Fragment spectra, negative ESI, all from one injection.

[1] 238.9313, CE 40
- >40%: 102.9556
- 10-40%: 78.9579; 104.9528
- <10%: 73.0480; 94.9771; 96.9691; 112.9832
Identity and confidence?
Reads as inorganic or metal-containing ion. Estimated probability 0.80. It comes off at 0.4 min.

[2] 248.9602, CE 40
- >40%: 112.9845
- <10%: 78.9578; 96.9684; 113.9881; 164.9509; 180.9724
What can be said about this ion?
Reads as inorganic or metal-containing ion. Estimated probability 0.80. It comes off at 0.4 min.

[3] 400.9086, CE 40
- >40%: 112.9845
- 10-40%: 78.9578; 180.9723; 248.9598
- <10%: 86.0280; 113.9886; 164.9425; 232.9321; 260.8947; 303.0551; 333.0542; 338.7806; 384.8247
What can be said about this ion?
Reads as inorganic or metal-containing ion. Estimated probability 0.80. It comes off at 0.4 min.

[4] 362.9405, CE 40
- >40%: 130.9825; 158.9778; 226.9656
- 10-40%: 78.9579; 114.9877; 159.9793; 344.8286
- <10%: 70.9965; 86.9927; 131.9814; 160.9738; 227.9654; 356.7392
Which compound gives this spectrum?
Reads as inorganic or metal-containing ion. Estimated probability 0.80. It comes off at 0.4 min.

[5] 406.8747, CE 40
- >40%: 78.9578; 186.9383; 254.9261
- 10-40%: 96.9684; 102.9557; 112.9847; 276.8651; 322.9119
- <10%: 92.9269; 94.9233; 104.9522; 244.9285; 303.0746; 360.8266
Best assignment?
Reads as inorganic or metal-containing ion. Estimated probability 0.80. It comes off at 0.4 min.

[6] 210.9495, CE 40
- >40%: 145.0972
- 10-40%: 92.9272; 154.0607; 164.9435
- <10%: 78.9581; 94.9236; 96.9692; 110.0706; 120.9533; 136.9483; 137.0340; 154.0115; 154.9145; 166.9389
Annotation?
Precursor loses CH2O2 to 164.9435. It comes off at 0.4 min.

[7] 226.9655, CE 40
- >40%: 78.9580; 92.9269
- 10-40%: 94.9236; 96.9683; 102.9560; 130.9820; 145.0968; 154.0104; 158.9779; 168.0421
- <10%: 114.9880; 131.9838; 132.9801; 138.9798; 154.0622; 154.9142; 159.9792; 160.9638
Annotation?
Reads as inorganic or metal-containing ion. Estimated probability 0.80. It comes off at 0.4 min.

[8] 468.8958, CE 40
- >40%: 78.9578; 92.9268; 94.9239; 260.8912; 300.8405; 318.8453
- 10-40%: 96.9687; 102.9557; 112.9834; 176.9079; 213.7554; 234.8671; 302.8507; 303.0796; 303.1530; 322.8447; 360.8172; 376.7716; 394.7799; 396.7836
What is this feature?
Reads as inorganic or metal-containing ion. Estimated probability 0.80. The spectrum may be mixed. It comes off at 0.4 min.

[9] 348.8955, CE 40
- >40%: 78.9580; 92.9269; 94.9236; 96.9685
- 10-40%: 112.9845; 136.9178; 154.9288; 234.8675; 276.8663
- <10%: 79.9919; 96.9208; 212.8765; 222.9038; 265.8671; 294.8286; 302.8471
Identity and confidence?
Reads as inorganic or metal-containing ion. Estimated probability 0.65. The spectrum may be mixed. It comes off at 0.4 min.

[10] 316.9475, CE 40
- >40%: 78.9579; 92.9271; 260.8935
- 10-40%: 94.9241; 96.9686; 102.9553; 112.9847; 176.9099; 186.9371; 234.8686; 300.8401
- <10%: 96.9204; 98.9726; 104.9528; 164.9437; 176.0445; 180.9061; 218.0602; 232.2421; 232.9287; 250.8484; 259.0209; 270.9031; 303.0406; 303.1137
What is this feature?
Reads as inorganic or metal-containing ion. Estimated probability 0.80. The spectrum may be mixed. It comes off at 0.4 min.

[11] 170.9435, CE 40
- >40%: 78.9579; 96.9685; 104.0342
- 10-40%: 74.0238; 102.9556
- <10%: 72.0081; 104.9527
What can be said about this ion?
Unassigned. The spectrum may be mixed. It comes off at 0.4 min.

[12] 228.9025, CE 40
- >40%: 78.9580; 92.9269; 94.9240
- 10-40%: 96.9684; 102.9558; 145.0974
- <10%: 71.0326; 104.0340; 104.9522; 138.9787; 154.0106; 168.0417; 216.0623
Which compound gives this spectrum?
Reads as inorganic or metal-containing ion. Estimated probability 0.80. The spectrum may be mixed. It comes off at 0.4 min.

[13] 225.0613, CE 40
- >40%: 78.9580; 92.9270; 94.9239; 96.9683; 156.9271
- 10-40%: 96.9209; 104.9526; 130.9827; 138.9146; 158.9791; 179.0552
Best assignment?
Composition C7H13O8-; not identified further. Much of the strong signal is not assigned to this ion. The spectrum may be mixed. It comes off at 0.4 min.

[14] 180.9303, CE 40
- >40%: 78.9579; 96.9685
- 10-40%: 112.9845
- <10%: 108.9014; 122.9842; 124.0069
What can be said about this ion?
Reads as inorganic or metal-containing ion. Estimated probability 0.80. It comes off at 0.4 min.

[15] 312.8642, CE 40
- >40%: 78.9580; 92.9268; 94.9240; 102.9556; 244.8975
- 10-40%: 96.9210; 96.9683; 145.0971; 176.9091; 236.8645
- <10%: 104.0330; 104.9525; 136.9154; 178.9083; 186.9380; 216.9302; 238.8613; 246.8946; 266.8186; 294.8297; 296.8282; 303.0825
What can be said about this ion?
Reads as inorganic or metal-containing ion. Estimated probability 0.80. The spectrum may be mixed. It comes off at 0.4 min.

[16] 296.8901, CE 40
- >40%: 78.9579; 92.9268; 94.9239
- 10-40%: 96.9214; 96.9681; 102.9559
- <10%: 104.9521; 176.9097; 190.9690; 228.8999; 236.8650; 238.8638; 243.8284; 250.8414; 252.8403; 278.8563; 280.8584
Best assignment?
Reads as inorganic or metal-containing ion. Estimated probability 0.80. The spectrum may be mixed. It comes off at 0.4 min.

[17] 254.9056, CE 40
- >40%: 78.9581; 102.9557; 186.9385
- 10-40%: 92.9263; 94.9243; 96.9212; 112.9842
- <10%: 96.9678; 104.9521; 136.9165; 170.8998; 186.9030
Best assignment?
Reads as inorganic or metal-containing ion. Estimated probability 0.80. The spectrum may be mixed. It comes off at 0.4 min.

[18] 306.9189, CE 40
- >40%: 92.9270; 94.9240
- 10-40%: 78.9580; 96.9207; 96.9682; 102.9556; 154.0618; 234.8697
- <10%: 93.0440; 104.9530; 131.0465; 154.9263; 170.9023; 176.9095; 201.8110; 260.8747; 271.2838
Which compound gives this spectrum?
Reads as inorganic or metal-containing ion. Estimated probability 0.80. The spectrum may be mixed. It comes off at 0.4 min.

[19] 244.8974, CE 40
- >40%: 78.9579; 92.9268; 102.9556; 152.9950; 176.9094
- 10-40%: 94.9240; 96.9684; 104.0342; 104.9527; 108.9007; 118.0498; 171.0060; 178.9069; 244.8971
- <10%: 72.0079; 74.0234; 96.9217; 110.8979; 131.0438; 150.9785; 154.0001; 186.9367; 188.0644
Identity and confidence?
Reads as inorganic or metal-containing ion. Estimated probability 0.80. The spectrum may be mixed. It comes off at 0.4 min.

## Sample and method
Species: Homo sapiens
Instrument: Thermo Q Exactive HF-X Orbitrap
Genotype: non-targeting control shRNA
Strain: SNU-668 Erastin-resistant
Material: gastric cancer cells
Method: negative ion mode
Run details: sample source: NC2; treatment: Control
Title: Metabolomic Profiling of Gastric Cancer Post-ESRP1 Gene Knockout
